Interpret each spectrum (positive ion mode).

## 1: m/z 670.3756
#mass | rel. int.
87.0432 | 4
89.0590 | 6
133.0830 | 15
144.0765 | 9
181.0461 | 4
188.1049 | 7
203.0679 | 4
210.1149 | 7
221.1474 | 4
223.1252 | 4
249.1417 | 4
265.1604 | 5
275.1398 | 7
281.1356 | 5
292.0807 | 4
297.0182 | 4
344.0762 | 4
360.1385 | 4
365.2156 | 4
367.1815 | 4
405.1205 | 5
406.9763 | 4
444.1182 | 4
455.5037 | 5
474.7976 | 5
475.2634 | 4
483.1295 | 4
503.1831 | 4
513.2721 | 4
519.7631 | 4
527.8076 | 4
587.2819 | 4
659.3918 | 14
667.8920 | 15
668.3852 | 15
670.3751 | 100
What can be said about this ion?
Low-mass fragments fit 144.0765 C5H10N3O2+, 89.0590 C4H9O2+, 87.0432 C4H7O2+. Commonly read as 89.0590 (polyethylene glycol unit), though other structures fit. Retention 212 s.

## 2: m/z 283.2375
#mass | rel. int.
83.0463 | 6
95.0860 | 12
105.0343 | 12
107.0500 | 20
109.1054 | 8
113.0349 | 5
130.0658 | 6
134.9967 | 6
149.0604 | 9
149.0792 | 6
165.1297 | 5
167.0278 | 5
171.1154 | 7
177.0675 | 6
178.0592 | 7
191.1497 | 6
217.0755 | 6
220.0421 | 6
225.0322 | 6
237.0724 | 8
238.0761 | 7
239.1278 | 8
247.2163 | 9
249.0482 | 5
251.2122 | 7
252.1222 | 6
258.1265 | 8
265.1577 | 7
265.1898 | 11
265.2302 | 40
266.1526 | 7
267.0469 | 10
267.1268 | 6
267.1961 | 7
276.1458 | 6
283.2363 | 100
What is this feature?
Best ion formula, uncertain: C16H31N2O2+. This scan alone may not settle the call. Retention 217 s.

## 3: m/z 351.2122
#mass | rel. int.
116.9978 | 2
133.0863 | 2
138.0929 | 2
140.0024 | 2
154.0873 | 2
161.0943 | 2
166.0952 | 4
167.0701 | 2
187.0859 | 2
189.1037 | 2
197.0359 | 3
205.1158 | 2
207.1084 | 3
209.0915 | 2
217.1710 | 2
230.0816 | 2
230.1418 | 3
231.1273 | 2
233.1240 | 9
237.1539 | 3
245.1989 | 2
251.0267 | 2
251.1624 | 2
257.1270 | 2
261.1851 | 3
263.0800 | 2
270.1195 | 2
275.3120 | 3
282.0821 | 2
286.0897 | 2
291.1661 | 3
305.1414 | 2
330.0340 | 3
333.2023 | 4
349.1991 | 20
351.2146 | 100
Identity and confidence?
Best ion formula, uncertain: C18H32NaO5+. This scan alone may not settle the call. Retention 218 s.

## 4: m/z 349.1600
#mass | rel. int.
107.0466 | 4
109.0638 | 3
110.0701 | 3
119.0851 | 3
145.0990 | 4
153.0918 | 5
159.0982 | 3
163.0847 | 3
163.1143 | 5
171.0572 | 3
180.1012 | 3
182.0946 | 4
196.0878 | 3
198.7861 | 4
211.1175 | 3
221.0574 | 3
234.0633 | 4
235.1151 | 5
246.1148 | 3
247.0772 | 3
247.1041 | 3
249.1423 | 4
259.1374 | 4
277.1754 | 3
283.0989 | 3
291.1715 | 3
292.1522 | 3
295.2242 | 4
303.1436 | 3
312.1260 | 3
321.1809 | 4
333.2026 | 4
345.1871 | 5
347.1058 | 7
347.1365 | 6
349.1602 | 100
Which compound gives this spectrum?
Best ion formula, uncertain: C14H25N2O8+. This spectrum alone may not be enough to confirm it. Retention 216 s.

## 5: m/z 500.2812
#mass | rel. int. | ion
261.0457 | 1 | 
261.1091 | 100 | C13H18NaO4+
262.1130 | 17 | 
263.1115 | 1 | 
380.3330 | 12 | 
381.3318 | 4 | 
383.1620 | 1 | 
500.2820 | 21 | C27H43NNaO4S+ precursor
Which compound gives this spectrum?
Best ion formula, uncertain: C27H43NNaO4S+. Another ion of the same compound would help confirm this. Retention 227 s.

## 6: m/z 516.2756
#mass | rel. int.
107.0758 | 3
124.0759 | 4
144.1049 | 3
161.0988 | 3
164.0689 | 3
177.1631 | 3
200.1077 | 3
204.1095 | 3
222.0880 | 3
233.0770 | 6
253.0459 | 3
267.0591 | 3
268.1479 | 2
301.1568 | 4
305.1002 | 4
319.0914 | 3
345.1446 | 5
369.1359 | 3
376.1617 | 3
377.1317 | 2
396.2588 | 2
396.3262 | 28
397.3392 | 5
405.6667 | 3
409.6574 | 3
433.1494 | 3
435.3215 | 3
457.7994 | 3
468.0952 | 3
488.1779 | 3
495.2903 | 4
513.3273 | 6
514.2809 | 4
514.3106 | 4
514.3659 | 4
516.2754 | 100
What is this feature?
Best ion formula, uncertain: C27H43NNaO5S+. Another ion of the same compound would help confirm this. Retention 215 s.

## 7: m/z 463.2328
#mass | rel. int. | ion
85.0296 | 6 | 
89.0610 | 11 | 
103.0394 | 13 | C4H7O3+
107.0491 | 67 | C7H7O+
121.0645 | 13 | C8H9O+
131.0501 | 32 | C9H7O+
133.0690 | 15 | 
144.0582 | 6 | 
144.0752 | 7 | 
146.0695 | 7 | 
147.0794 | 25 | 
149.0580 | 8 | 
157.0632 | 6 | 
159.0778 | 11 | 
171.0792 | 7 | 
173.0596 | 38 | C11H9O2+
173.0983 | 13 | 
177.1140 | 12 | 
187.1102 | 13 | 
188.1080 | 12 | 
189.1279 | 27 | C13H17O+
213.1324 | 8 | 
215.0712 | 6 | C13H11O3+
233.0799 | 7 | C13H13O4+
283.1689 | 47 | C19H23O2+
284.1679 | 15 | 
307.1693 | 100 | 
308.1753 | 17 | 
319.1704 | 23 | C22H23O2+
331.1742 | 7 | C16H27O7+
349.1793 | 77 | C23H25O3+
350.1822 | 21 | 
355.1700 | 8 | 
373.1800 | 32 | C25H25O3+ (loss of H10O5)
391.1894 | 14 | C25H27O4+ (loss of H8O4)
409.2145 | 15 | 
Identity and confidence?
C25H35O8+; most likely C25H34O8 as [M+H]+. No structure assigned. Retention 214 s.
Candidates for C25H34O8 [M+H]+, with the chance of each: 0.10 OCC1OC(OC(CCCCc2ccc(O)cc2)CCc2ccc(O)cc2)C(O)C(O)C1O | 0.90 not listed

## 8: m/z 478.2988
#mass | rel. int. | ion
83.0848 | 1 | 
111.0428 | 1 | 
157.0764 | 1 | 
158.1052 | 2 | 
163.0742 | 2 | 
173.0723 | 1 | 
183.8881 | 1 | 
231.0382 | 1 | 
236.0358 | 1 | 
251.1508 | 3 | 
255.0895 | 1 | 
259.1206 | 1 | 
261.1132 | 2 | 
338.1813 | 1 | 
345.1317 | 1 | 
352.2095 | 1 | 
355.1879 | 2 | 
361.6657 | 2 | 
371.6670 | 1 | 
380.0203 | 1 | 
380.2779 | 3 | 
380.3312 | 100 | C27H42N+ (loss of H2O4S)
380.4064 | 1 | 
381.3347 | 36 | 
382.3392 | 6 | 
395.2115 | 1 | 
398.3401 | 28 | C27H44NO+ (loss of SO3)
399.2771 | 1 | 
399.3461 | 10 | 
400.3548 | 3 | 
408.2664 | 1 | 
410.0826 | 1 | 
416.1966 | 1 | 
431.1143 | 1 | 
445.3084 | 1 | 
478.2971 | 87 | C27H44NO4S+ precursor
Which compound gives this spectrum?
Best ion formula, uncertain: C27H44NO4S+. Retention 227 s.

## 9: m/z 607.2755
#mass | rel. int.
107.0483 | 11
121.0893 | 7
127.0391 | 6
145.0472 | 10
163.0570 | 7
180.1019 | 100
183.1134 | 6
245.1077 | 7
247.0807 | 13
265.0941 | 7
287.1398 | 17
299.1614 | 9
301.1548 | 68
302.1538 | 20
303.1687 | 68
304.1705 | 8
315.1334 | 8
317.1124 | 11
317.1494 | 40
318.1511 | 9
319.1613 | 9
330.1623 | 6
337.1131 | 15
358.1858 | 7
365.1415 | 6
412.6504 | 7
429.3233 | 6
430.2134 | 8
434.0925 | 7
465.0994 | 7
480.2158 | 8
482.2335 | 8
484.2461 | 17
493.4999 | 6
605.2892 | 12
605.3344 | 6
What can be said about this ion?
The ion is C31H43O12+. This scan alone may not settle the call. Some main peaks are unassigned, so the spectrum may be mixed. Retention 224 s.

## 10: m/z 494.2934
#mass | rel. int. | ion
124.0725 | 1 | 
144.0801 | 1 | 
161.9573 | 1 | 
181.0481 | 1 | 
206.1895 | 2 | 
233.0796 | 1 | 
257.1246 | 1 | 
260.0964 | 1 | 
267.1567 | 1 | 
269.1276 | 2 | 
301.1562 | 2 | 
354.1250 | 2 | 
371.6744 | 2 | 
372.2057 | 2 | 
373.1804 | 1 | 
387.6657 | 2 | 
396.3257 | 34 | C27H42NO+ (loss of H2O4S)
397.3281 | 15 | 
398.3571 | 1 | 
398.8783 | 1 | 
407.0555 | 1 | 
408.1462 | 2 | 
414.3358 | 86 | C27H44NO2+ (loss of SO3)
415.3407 | 31 | 
416.3378 | 2 | 
429.2646 | 1 | 
451.2193 | 1 | 
456.2789 | 1 | 
461.6833 | 1 | 
474.1266 | 1 | 
476.2662 | 1 | 
481.1847 | 1 | 
483.2553 | 1 | 
491.2646 | 1 | 
492.2749 | 2 | 
494.2939 | 100 | C27H44NO5S+ precursor
Best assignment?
C27H44NO5S+; most likely C27H43NO5S as [M+H]+. No structure assigned. Retention 215 s.

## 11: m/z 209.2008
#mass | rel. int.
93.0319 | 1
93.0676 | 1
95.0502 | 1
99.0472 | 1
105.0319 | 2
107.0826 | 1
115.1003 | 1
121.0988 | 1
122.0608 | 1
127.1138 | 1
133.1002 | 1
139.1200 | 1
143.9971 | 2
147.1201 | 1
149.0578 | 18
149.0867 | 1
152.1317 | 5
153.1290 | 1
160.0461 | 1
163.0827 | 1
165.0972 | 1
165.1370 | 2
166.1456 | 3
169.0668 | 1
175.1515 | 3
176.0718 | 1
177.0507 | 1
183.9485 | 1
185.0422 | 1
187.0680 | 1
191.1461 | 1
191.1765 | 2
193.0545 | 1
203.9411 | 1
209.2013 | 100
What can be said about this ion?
Best ion formula, uncertain: C13H25N2+. This scan alone may not settle the call. Retention 223 s.

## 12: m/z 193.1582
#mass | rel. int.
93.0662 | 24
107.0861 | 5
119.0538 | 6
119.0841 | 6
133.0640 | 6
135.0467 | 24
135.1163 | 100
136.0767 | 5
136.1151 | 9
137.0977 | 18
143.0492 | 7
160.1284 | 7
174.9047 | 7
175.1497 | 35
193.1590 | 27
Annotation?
The ion is C13H21O+. This scan alone may not settle the call. Retention 225 s.

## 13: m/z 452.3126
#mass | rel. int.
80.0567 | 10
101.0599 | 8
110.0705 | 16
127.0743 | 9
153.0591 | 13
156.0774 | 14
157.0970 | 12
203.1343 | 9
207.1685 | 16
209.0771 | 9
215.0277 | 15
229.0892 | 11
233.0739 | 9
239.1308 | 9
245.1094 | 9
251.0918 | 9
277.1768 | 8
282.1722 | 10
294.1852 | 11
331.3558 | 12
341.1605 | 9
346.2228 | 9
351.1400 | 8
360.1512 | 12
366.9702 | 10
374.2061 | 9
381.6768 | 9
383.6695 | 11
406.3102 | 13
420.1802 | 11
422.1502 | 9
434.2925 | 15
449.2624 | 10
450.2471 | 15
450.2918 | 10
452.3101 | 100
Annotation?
The ion is C24H42N3O5+. This scan alone may not settle the call. Retention 219 s.

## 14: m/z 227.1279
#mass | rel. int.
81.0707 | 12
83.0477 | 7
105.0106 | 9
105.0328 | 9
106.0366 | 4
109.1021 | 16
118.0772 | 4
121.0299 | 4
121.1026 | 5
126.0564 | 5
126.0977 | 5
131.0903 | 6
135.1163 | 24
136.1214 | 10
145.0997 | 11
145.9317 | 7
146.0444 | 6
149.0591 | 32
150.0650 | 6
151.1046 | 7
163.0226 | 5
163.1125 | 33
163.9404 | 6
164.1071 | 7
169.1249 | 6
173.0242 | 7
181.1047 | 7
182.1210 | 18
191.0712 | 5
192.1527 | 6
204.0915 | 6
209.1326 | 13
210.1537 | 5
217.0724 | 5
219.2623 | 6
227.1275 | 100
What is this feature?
Best ion formula, uncertain: C12H19O4+. Retention 212 s.

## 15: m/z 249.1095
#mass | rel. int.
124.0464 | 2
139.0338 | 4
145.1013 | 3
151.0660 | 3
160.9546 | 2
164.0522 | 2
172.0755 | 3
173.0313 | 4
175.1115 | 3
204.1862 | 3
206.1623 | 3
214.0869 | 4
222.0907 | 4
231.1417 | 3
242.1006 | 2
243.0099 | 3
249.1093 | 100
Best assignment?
Best ion formula, uncertain: C12H18NaO4+. This scan alone may not settle the call. Retention 212 s.

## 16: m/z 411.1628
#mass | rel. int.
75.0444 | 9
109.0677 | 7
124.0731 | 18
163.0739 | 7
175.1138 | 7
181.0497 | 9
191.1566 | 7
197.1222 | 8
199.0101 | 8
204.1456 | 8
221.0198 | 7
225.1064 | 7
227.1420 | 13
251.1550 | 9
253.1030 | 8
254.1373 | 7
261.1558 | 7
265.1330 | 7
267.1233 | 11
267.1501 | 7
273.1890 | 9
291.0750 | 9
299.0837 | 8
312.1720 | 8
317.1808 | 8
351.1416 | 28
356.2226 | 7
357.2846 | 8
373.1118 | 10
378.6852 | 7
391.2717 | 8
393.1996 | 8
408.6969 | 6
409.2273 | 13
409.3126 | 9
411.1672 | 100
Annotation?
Neutral losses: C2H4O2 to 351.1416. Low-mass fragments fit 75.0444 C3H7O2+. Retention 226 s.

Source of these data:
Source: Homo sapiens
Mass spectrometer: maXis
Preparation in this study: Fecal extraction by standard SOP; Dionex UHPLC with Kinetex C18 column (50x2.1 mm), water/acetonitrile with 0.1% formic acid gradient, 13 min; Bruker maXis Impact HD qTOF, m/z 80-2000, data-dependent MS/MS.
Sample metadata: material: feces
Data set: Danone fermentation study
Tags: fecal, fermentation, fermented foods
MassIVE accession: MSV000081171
